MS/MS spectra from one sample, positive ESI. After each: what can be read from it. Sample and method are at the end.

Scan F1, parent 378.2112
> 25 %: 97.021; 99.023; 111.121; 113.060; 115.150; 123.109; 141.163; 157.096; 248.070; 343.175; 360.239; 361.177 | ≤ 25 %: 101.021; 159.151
Neutral losses: H2O + NH3 to 343.175. By mass alone: 141.163 C10H21+. No confident formula. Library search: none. RT 2 s.

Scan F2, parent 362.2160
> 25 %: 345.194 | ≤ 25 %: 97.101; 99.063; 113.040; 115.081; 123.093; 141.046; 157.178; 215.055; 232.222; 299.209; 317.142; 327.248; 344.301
Ion formula C17H32NO7+; adduct and structure open. A better scan would help confirm this. RT 2 s.

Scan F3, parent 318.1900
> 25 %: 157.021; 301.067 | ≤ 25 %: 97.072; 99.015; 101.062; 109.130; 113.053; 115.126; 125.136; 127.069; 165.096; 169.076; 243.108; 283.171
Ion formula C15H28NO6+; adduct and structure open. A better scan would help confirm this. Much of the strong signal is not assigned to this ion. RT 21 s.

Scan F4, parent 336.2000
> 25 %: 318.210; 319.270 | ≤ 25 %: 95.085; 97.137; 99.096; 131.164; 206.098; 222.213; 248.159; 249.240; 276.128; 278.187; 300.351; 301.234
Ion formula probably C15H30NO7+. This ion alone may not settle the call. RT 25 s.

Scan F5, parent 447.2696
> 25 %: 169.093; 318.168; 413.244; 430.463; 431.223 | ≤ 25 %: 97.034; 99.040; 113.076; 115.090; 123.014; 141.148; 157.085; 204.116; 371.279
By mass alone: 157.085 C8H13O3+. No confident formula. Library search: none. RT 25 s.

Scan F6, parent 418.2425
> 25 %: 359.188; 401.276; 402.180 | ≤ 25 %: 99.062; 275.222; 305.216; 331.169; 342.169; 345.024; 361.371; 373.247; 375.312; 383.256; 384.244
Ion formula probably C20H36NO8+. A better scan would help confirm this. Much of the strong signal is not assigned to this ion. RT 45 s.

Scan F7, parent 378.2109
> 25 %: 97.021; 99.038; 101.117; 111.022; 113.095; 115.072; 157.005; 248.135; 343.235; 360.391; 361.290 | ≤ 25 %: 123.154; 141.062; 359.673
Ion formula probably C17H32NO8+. A better scan would help confirm this. Much of the strong signal is not assigned to this ion. RT 48 s.

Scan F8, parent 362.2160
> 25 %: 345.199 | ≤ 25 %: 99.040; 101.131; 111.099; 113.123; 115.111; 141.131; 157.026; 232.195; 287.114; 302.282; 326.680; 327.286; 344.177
Ion formula C17H32NO7+; adduct and structure open. A better scan would help confirm this. Much of the strong signal is not assigned to this ion. RT 50 s.

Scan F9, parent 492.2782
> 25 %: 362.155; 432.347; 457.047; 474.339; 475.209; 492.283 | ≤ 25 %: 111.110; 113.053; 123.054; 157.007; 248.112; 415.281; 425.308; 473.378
Ion formula C23H42NO10+; adduct and structure open. A better scan would help confirm this. RT 63 s.

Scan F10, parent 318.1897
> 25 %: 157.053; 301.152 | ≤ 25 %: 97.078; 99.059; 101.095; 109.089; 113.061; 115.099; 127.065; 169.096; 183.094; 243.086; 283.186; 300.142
Ion formula C15H28NO6+; adduct and structure open. A better scan would help confirm this. RT 67 s.

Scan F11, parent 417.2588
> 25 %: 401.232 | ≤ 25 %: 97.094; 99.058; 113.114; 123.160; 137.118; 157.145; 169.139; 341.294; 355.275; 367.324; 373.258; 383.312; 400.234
Ion formula probably C23H38NaO5+. A better scan would help confirm this. RT 71 s.

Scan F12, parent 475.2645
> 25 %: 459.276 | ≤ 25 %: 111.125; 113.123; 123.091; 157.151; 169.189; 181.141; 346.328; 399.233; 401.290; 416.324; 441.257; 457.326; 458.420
Ion formula probably C25H40NaO7+. Much of the strong signal is not assigned to this ion. RT 76 s.

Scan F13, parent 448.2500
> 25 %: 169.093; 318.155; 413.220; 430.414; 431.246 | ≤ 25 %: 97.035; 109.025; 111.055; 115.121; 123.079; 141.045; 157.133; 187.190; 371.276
By mass alone: 157.133 C8H17N2O+, 141.045 C9H5N2+, 111.055 C5H7N2O+. No confident formula. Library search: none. RT 82 s.

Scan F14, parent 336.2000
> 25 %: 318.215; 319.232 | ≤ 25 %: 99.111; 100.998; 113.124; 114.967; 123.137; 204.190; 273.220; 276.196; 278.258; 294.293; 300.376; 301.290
Ion formula probably C15H30NO7+. This ion alone may not settle the call. RT 84 s.

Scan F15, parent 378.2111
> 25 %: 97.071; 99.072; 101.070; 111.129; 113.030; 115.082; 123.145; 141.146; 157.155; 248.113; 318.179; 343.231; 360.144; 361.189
By mass alone: 101.070 C4H9N2O+. No confident formula. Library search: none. RT 107 s.

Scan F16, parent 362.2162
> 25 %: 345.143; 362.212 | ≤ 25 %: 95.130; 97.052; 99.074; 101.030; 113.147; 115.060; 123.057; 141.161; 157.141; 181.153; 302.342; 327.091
Ion formula C17H32NO7+; adduct and structure open. A better scan would help confirm this. Much of the strong signal is not assigned to this ion. RT 107 s.

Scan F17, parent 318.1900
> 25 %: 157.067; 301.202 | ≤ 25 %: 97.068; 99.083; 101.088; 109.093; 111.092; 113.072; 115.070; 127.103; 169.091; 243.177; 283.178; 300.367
Ion formula C15H28NO6+; adduct and structure open. A better scan would help confirm this. Much of the strong signal is not assigned to this ion. RT 109 s.

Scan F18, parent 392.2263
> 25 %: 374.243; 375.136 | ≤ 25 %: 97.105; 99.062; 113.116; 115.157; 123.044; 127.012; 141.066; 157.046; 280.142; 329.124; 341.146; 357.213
By mass alone: 141.066 C6H9N2O2+, 123.044 C7H7O2+. No confident formula. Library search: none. RT 111 s.

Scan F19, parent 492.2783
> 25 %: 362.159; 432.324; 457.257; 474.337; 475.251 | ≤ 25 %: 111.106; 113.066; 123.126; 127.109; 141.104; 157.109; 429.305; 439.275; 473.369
Ion formula C23H42NO10+; adduct and structure open. A better scan would help confirm this. RT 112 s.

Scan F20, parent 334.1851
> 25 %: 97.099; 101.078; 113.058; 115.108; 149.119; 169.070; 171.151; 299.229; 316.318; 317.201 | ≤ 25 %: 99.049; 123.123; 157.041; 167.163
Ion formula C15H28NO7+; adduct and structure open. A better scan would help confirm this. Much of the strong signal is not assigned to this ion. RT 129 s.

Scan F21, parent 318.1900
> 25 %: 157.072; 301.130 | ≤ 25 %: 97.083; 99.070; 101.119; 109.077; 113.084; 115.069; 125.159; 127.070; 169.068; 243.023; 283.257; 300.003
Ion formula C15H28NO6+; adduct and structure open. A better scan would help confirm this. Much of the strong signal is not assigned to this ion. RT 129 s.

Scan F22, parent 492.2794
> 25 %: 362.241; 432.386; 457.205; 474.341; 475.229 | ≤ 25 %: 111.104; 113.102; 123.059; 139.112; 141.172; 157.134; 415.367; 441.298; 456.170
Ion formula probably C23H42NO10+. A better scan would help confirm this. Much of the strong signal is not assigned to this ion. RT 133 s.

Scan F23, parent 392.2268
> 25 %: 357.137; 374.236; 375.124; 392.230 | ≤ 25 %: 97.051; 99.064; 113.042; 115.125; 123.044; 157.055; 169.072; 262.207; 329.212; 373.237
By mass alone: 123.044 C7H7O2+, 97.051 C3H5N4+. No confident formula. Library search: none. RT 138 s.

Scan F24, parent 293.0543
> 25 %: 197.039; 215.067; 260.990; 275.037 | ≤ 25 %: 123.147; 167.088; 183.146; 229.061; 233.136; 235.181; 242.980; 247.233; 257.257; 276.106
Likely inorganic or metal-containing ion. A better scan would help confirm this. RT 140 s.

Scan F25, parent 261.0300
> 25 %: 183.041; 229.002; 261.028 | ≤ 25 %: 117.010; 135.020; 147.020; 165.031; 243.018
Likely metal adduct ion. RT 142 s.

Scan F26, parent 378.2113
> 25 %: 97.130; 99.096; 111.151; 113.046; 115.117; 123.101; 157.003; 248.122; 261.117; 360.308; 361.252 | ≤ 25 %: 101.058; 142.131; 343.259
No confident formula. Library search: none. RT 149 s.

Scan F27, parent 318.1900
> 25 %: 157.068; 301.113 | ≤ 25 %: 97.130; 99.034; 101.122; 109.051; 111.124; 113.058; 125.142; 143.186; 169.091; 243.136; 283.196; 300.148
Ion formula C15H28NO6+; adduct and structure open. A better scan would help confirm this. Much of the strong signal is not assigned to this ion. RT 158 s.

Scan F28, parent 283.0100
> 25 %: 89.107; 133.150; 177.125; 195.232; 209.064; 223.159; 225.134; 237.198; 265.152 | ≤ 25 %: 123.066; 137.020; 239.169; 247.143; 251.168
No confident formula. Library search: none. RT 162 s.

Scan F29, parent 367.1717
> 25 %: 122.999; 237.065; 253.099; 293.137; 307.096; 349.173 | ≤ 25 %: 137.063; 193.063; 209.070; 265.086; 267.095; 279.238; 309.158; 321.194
Ion formula probably C17H28NaO7+. A better scan would help confirm this. Much of the strong signal is not assigned to this ion. RT 170 s.

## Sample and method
Source: Homo sapiens
MS platform: LTQ Velos ETD
Sample: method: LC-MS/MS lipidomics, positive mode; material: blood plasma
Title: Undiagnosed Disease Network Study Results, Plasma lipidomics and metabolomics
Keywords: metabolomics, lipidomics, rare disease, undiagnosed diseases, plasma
